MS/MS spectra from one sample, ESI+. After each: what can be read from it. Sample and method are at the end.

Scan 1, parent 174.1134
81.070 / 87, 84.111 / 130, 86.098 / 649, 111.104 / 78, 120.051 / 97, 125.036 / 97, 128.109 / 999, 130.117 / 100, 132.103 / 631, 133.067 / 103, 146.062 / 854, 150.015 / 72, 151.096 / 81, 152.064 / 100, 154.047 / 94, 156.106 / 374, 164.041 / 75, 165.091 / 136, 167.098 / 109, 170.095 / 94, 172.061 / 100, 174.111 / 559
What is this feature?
Mass differences fit C2H2O to 132.103, CH2O2 to 128.109. Fragments with one fitting formula: 128.109 C7H14NO+, 81.070 C6H9+. Observed at 145 s.

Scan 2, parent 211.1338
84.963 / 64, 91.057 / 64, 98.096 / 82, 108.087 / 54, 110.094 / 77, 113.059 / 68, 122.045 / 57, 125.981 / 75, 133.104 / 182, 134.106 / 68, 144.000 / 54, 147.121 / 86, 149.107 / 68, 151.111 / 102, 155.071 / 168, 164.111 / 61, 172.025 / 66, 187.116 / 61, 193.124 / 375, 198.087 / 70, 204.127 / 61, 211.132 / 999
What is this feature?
Composition C12H19O3+; not identified further. Observed at 145 s.

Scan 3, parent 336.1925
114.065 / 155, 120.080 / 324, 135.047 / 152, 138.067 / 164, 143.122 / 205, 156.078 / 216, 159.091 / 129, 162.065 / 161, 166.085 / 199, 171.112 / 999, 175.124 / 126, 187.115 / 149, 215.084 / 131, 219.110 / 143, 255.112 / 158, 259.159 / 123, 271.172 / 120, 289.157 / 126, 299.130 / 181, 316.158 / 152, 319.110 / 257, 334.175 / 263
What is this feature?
Tentative composition C17H26N3O4+. Observed at 145 s.

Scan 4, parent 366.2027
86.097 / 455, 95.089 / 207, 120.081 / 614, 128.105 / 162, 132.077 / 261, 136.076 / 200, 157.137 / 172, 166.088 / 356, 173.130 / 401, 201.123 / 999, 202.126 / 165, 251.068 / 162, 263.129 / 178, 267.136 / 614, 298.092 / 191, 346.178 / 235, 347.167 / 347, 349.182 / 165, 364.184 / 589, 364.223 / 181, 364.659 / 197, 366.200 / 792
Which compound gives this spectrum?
Tentative composition C18H28N3O5+. Estimated probability 0.86. Observed at 145 s.
Peak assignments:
  366.200: C18H28N3O5+ (precursor)
  263.129: C15H19O4+
  251.068: C11H11N2O5+
  201.123: C9H17N2O3+
  173.130: C8H17N2O2+
  136.076: C8H10NO+
  132.077: C4H10N3O2+
  120.081: C8H10N+
  86.097: C5H12N+
Chance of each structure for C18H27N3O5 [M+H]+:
  Ser-Leu-Phe, CC(C)CC(NC(=O)C(N)CO)C(=O)NC(Cc1ccccc1)C(=O)O (14%)
  Leu-Ser-Phe, CC(C)CC(N)C(=O)NC(CO)C(=O)NC(Cc1ccccc1)C(=O)O (10%)
  Ser-Ile-Phe, CCC(C)C(NC(=O)C(N)CO)C(=O)NC(Cc1ccccc1)C(=O)O (10%)
  CC(C)CC(NC(=O)C(O)CN)C(=O)NC(Cc1ccccc1)C(=O)O (7%)
  none of these (59%)

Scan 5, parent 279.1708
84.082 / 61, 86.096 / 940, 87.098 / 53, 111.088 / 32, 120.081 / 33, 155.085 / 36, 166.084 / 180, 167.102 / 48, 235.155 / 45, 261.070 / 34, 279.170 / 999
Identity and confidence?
C15H23N2O3+; most likely C15H22N2O3 as [M+H]+. No structure assigned. This scan alone may not settle the call. Estimated probability 0.85. Observed at 146 s.
Peak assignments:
  279.170: C15H23N2O3+ (precursor)
  86.096: C5H12N+
  84.082: C5H10N+
Chance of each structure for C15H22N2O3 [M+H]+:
  H-Leu-Phe-OH, CC(C)CC(N)C(=O)NC(Cc1ccccc1)C(=O)O (6%)
  H-Ile-Phe, CCC(C)C(N)C(=O)NC(Cc1ccccc1)C(=O)O (6%)
  none of these (88%)

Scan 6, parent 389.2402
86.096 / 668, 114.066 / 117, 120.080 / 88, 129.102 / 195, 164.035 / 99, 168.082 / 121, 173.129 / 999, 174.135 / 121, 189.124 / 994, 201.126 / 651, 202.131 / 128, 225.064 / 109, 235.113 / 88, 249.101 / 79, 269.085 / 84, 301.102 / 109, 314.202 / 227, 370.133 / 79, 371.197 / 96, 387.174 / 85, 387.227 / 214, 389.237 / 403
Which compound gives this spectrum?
Tentative composition C17H33N4O6+. Estimated probability 0.58. Observed at 146 s.
Peak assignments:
  389.237: C17H33N4O6+ (precursor)
  189.124: C8H17N2O3+
  173.129: C8H17N2O2+
  168.082: C12H10N+
  164.035: C8H6NO3+
  129.102: C6H13N2O+
  120.080: C8H10N+
  114.066: C4H8N3O+
  86.096: C5H12N+
Chance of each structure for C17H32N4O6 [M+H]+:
  CCC(C)C(NC(=O)C(N)CO)C(=O)NC(C(=O)NC(C)C(=O)O)C(C)C (8%)
  CCC(C)C(NC(=O)C(N)CO)C(=O)NC(C(=O)NCC(=O)O)C(C)CC (in silico) (3%)
  none of these (89%)

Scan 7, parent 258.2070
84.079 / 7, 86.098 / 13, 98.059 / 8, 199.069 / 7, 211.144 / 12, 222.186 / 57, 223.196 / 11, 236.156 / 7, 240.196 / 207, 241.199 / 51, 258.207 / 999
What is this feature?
C14H28NO3+; most likely C14H27NO3 as [M+H]+. No structure assigned. This scan alone may not settle the call. Estimated probability 0.78. Observed at 147 s.
Peak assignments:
  258.207: C14H28NO3+ (precursor)
  240.196: C14H26NO2+ (H2O lost)
  222.186: C14H24NO+ (2 H2O lost)
  86.098: C5H12N+

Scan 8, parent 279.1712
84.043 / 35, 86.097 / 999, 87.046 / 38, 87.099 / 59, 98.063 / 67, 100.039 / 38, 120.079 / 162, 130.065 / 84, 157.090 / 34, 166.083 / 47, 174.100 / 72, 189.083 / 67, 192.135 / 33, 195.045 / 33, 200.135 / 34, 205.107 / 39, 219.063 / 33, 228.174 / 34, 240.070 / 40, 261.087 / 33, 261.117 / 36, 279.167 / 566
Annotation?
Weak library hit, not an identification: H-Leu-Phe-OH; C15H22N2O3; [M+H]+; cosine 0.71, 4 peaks. Formula candidates: C15H23N2O3+ (45% of fragment height). Fragments with one fitting formula: 86.097 C5H12N+. Observed at 147 s.

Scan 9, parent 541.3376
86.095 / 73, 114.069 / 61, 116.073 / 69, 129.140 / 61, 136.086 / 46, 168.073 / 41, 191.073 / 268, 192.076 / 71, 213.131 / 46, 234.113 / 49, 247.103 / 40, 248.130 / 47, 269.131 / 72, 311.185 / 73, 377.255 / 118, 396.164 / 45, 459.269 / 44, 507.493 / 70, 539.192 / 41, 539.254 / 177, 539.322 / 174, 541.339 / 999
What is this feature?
C30H45N4O5+; most likely C30H44N4O5 as [M+H]+. No structure assigned. This scan alone may not settle the call. Estimated probability 0.89. Observed at 147 s.
Peak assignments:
  541.339: C30H45N4O5+ (precursor)
  459.269: C29H35N2O3+ (CH10N2O2 lost)
  377.255: C20H33N4O3+
  248.130: C14H18NO3+
  247.103: C8H15N4O5+
  234.113: C13H16NO3+
  129.140: C7H17N2+
  86.095: C5H12N+

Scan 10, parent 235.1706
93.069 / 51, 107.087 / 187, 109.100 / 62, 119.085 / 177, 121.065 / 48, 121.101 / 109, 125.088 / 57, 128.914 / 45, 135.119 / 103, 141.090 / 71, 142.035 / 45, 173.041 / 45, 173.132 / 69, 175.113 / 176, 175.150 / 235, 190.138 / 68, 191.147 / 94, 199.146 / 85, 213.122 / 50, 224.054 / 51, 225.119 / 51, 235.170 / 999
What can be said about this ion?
Mass differences fit C2H4O2 to 175.150. Fragments with one fitting formula: 107.087 C8H11+. Observed at 148 s.

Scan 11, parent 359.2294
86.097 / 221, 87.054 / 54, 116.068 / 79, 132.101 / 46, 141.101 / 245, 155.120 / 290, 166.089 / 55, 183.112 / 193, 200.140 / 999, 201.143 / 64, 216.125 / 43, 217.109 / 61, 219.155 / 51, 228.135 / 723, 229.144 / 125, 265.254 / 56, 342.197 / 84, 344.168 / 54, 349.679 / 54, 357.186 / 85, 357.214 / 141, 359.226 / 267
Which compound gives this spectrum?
Tentatively Asn-Leu-Ile, CCC(C)C(NC(=O)C(CC(C)C)NC(=O)C(N)CC(N)=O)C(=O)O or a related isomer (C16H30N4O5, [M+H]+). Likely class: Polypeptides. Estimated probability 0.51. Observed at 148 s.
Peak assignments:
  359.226: C16H31N4O5+ (precursor)
  228.135: C10H18N3O3+
  217.109: C10H17O5+
  200.140: C9H18N3O2+
  183.112: C9H15N2O2+
  155.120: C8H15N2O+
  141.101: C7H13N2O+
  132.101: C6H14NO2+
  87.054: C3H7N2O+
  86.097: C5H12N+

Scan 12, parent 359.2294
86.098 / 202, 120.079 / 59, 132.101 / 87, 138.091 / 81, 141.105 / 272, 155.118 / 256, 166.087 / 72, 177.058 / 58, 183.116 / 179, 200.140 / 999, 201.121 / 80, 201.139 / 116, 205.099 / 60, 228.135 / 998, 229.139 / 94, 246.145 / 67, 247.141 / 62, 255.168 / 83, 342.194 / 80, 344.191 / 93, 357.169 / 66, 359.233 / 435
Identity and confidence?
Tentatively Asn-Leu-Ile, CCC(C)C(NC(=O)C(CC(C)C)NC(=O)C(N)CC(N)=O)C(=O)O or a related isomer (C16H30N4O5, [M+H]+). Likely class: Polypeptides. Estimated probability 0.51. Observed at 149 s.
Peak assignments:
  359.233: C16H31N4O5+ (precursor)
  255.168: C8H23N4O5+
  247.141: C9H19N4O4+
  246.145: C10H20N3O4+
  228.135: C10H18N3O3+
  201.139: C13H17N2+
  200.140: C9H18N3O2+
  183.116: C14H15+
  166.087: C9H12NO2+
  155.118: C8H15N2O+
  138.091: C8H12NO+
  86.098: C5H12N+

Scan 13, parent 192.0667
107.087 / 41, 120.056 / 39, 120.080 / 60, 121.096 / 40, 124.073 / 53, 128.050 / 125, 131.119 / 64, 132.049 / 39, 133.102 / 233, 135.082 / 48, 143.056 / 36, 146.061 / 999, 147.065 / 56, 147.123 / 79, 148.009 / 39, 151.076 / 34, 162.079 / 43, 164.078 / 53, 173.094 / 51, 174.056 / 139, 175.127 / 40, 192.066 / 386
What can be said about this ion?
C10H10NO3+; most likely C10H9NO3 as [M+H]+. No structure assigned. This scan alone may not settle the call. Estimated probability 0.93. Observed at 149 s.
Peak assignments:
  192.066: C10H10NO3+ (precursor)
  174.056: C10H8NO2+ (H2O lost)
  146.061: C9H8NO+ (CH2O2 lost)
  128.050: C9H6N+ (CH2O2 + H2O lost)
  120.080: C8H10N+ (C2O3 lost)
Chance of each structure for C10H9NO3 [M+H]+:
  (2-oxo-2,3-dihydro-1H-indol-3-yl)acetic acid, O=C(O)CC1C(O)=Nc2ccccc21 (35%)
  none of these (65%)

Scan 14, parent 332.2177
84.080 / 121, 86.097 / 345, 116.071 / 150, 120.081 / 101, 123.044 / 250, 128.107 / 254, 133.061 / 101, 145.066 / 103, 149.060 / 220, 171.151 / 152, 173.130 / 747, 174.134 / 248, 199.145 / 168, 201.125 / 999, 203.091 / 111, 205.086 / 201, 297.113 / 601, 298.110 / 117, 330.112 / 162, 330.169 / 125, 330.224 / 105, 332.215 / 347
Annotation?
C15H30N3O5+; most likely C15H29N3O5 as [M+H]+. No structure assigned. This scan alone may not settle the call. Estimated probability 0.74. Observed at 150 s.
Peak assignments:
  332.215: C15H30N3O5+ (precursor)
  203.091: C9H15O5+
  201.125: C9H17N2O3+
  199.145: C10H19N2O2+
  173.130: C8H17N2O2+
  171.151: C9H19N2O+
  149.060: C9H9O2+
  145.066: C10H9O+
  133.061: C4H9N2O3+
  128.107: C7H14NO+
  123.044: C7H7O2+
  120.081: C8H10N+
  116.071: C5H10NO2+
  86.097: C5H12N+
  84.080: C5H10N+
Chance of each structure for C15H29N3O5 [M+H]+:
  Ser-Leu-Leu, CC(C)CC(NC(=O)C(CC(C)C)NC(=O)C(N)CO)C(=O)O (14%)
  Ser-Ile-Ile, CCC(C)C(NC(=O)C(NC(=O)C(N)CO)C(C)CC)C(=O)O (10%)
  Ser-Ile-Leu, CCC(C)C(NC(=O)C(N)CO)C(=O)NC(CC(C)C)C(=O)O (8%)
  Ser-Leu-Ile, CCC(C)C(NC(=O)C(CC(C)C)NC(=O)C(N)CO)C(=O)O (5%)
  Thr-Val-Leu, CC(C)CC(NC(=O)C(NC(=O)C(N)C(C)O)C(C)C)C(=O)O (5%)
  none of these (58%)

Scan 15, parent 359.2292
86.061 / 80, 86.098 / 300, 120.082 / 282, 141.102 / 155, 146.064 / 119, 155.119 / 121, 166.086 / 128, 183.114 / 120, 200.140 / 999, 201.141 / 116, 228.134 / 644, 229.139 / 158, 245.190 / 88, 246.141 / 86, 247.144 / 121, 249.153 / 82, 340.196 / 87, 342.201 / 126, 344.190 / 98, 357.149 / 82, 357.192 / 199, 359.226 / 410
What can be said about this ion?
Tentatively Asn-Leu-Ile, CCC(C)C(NC(=O)C(CC(C)C)NC(=O)C(N)CC(N)=O)C(=O)O or a related isomer (C16H30N4O5, [M+H]+). Likely class: Polypeptides. Estimated probability 0.51. Observed at 150 s.
Peak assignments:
  359.226: C16H31N4O5+ (precursor)
  342.201: C16H28N3O5+ (NH3 lost)
  247.144: C14H19N2O2+
  228.134: C10H18N3O3+
  200.140: C9H18N3O2+
  183.114: C9H15N2O2+
  155.119: C8H15N2O+
  141.102: C7H13N2O+
  120.082: C8H10N+
  86.098: C5H12N+
  86.061: C4H8NO+

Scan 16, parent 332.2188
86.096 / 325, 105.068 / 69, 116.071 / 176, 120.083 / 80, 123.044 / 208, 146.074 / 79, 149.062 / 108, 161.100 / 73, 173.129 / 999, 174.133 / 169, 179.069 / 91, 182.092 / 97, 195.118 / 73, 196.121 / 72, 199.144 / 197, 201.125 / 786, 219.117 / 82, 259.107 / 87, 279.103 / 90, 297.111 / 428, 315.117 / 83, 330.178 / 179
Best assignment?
Tentative composition C15H30N3O5+. Estimated probability 0.60. Observed at 150 s.
Peak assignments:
  201.125: C9H17N2O3+
  199.144: C10H19N2O2+
  182.092: C8H12N3O2+
  173.129: C8H17N2O2+
  123.044: C7H7O2+
  116.071: C5H10NO2+
  86.096: C5H12N+
Chance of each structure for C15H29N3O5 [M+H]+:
  Ser-Leu-Leu, CC(C)CC(NC(=O)C(CC(C)C)NC(=O)C(N)CO)C(=O)O (15%)
  Ser-Ile-Ile, CCC(C)C(NC(=O)C(NC(=O)C(N)CO)C(C)CC)C(=O)O (11%)
  Thr-Val-Leu, CC(C)CC(NC(=O)C(NC(=O)C(N)C(C)O)C(C)C)C(=O)O (10%)
  Ser-Ile-Leu, CCC(C)C(NC(=O)C(N)CO)C(=O)NC(CC(C)C)C(=O)O (8%)
  Ser-Leu-Ile, CCC(C)C(NC(=O)C(CC(C)C)NC(=O)C(N)CO)C(=O)O (5%)
  none of these (51%)

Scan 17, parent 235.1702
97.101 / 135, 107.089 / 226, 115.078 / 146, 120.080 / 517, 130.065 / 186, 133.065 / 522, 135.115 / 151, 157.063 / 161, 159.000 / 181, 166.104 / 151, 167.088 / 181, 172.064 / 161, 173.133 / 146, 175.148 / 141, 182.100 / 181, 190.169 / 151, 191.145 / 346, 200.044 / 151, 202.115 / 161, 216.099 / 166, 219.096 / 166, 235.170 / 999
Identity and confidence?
Mass differences fit C2H4O2 to 175.148. Fragments with one fitting formula: 173.133 C13H17+, 97.101 C7H13+. Observed at 150 s.

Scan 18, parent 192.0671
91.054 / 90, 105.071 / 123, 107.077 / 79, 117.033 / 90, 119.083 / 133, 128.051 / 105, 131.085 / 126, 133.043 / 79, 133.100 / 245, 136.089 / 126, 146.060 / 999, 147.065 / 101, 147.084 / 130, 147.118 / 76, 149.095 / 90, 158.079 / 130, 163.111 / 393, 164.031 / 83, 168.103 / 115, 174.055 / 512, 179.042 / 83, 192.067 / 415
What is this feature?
C10H10NO3+; most likely C10H9NO3 as [M+H]+. No structure assigned. Estimated probability 0.87. Observed at 151 s.
Peak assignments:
  192.067: C10H10NO3+ (precursor)
  174.055: C10H8NO2+ (H2O lost)
  146.060: C9H8NO+ (CH2O2 lost)
  117.033: C8H5O+ (C2H5NO2 lost)
  105.071: C8H9+ (C2HNO3 lost)
  91.054: C7H7+

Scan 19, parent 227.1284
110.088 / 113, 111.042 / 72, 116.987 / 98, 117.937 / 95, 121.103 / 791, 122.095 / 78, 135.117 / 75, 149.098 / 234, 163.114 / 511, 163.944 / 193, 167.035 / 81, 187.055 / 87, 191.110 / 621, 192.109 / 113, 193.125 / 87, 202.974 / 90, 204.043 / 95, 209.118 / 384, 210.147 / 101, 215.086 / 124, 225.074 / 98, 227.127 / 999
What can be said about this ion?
Composition C12H19O4+; not identified further. Observed at 151 s.

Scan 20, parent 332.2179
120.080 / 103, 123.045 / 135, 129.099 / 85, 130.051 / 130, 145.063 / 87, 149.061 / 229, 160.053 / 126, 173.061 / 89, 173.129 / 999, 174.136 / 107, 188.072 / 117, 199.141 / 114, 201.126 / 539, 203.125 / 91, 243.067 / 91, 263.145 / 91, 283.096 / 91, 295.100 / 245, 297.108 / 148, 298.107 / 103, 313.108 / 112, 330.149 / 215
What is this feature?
C15H30N3O5+; most likely C15H29N3O5 as [M+H]+. No structure assigned. This scan alone may not settle the call. Estimated probability 0.74. Observed at 151 s.
Peak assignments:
  173.129: C8H17N2O2+
  173.061: C11H9O2+
  149.061: C9H9O2+
  130.051: C5H8NO3+
  123.045: C7H7O2+
  120.080: C8H10N+
Chance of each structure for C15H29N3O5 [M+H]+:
  Ser-Leu-Leu, CC(C)CC(NC(=O)C(CC(C)C)NC(=O)C(N)CO)C(=O)O (14%)
  Ser-Ile-Ile, CCC(C)C(NC(=O)C(NC(=O)C(N)CO)C(C)CC)C(=O)O (9%)
  Thr-Val-Leu, CC(C)CC(NC(=O)C(NC(=O)C(N)C(C)O)C(C)C)C(=O)O (6%)
  Ser-Ile-Leu, CCC(C)C(NC(=O)C(N)CO)C(=O)NC(CC(C)C)C(=O)O (6%)
  Ser-Leu-Ile, CCC(C)C(NC(=O)C(CC(C)C)NC(=O)C(N)CO)C(=O)O (5%)
  none of these (60%)

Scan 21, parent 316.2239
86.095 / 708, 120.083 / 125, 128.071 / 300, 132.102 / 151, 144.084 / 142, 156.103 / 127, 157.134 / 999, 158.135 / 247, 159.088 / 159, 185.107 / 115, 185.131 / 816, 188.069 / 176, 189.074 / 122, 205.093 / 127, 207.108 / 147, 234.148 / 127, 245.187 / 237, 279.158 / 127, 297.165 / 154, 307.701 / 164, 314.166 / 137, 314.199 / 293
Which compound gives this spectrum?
Tentative composition C15H30N3O4+. Estimated probability 0.56. Observed at 152 s.
Peak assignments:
  245.187: C12H25N2O3+ (C3H5NO lost)
  234.148: C14H20NO2+ (CH10N2O2 lost)
  185.107: C12H13N2+
  157.134: C8H17N2O+
  156.103: C8H14NO2+
  132.102: C6H14NO2+
  128.071: C6H10NO2+
  86.095: C5H12N+
Chance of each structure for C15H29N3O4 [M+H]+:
  Leu-Ala-Leu, CC(C)CC(N)C(=O)NC(C)C(=O)NC(CC(C)C)C(=O)O (14%)
  Ala-Leu-Leu, CC(C)CC(NC(=O)C(CC(C)C)NC(=O)C(C)N)C(=O)O (8%)
  Ala-Ile-Ile, CCC(C)C(NC(=O)C(NC(=O)C(C)N)C(C)CC)C(=O)O (8%)
  Ala-Ile-Leu, CCC(C)C(NC(=O)C(C)N)C(=O)NC(CC(C)C)C(=O)O (6%)
  Ala-Leu-Ile, CCC(C)C(NC(=O)C(CC(C)C)NC(=O)C(C)N)C(=O)O (4%)
  none of these (60%)

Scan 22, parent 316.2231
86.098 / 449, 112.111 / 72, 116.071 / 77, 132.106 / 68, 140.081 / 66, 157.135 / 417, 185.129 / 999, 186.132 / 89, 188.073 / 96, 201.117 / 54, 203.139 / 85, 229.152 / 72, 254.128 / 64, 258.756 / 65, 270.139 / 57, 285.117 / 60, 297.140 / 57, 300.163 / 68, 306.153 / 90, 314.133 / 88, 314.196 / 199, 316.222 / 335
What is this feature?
Tentative composition C15H30N3O4+. Estimated probability 0.60. Observed at 153 s.
Peak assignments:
  316.222: C15H30N3O4+ (precursor)
  203.139: C9H19N2O3+
  185.129: C9H17N2O2+
  157.135: C8H17N2O+
  140.081: C6H10N3O+
  116.071: C5H10NO2+
  86.098: C5H12N+
Chance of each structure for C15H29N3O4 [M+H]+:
  Leu-Ala-Leu, CC(C)CC(N)C(=O)NC(C)C(=O)NC(CC(C)C)C(=O)O (15%)
  Ile-Ala-Ile, CCC(C)C(N)C(=O)NC(C)C(=O)NC(C(=O)O)C(C)CC (6%)
  Ala-Leu-Leu, CC(C)CC(NC(=O)C(CC(C)C)NC(=O)C(C)N)C(=O)O (6%)
  Ala-Ile-Ile, CCC(C)C(NC(=O)C(NC(=O)C(C)N)C(C)CC)C(=O)O (6%)
  Ala-Leu-Ile, CCC(C)C(NC(=O)C(CC(C)C)NC(=O)C(C)N)C(=O)O (5%)
  none of these (62%)

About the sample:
Sample origin: Mus musculus
Instrument: maXis
Method: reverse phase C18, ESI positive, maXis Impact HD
Treatment: normal chow diet
Antibiotics: none
Material: feces
Genotype: Cd8a knockout
Health: FVB, CD8ko
Extract: ethanol-water (9:1)
Strain: FVB
Time: 2-4 months
Dataset: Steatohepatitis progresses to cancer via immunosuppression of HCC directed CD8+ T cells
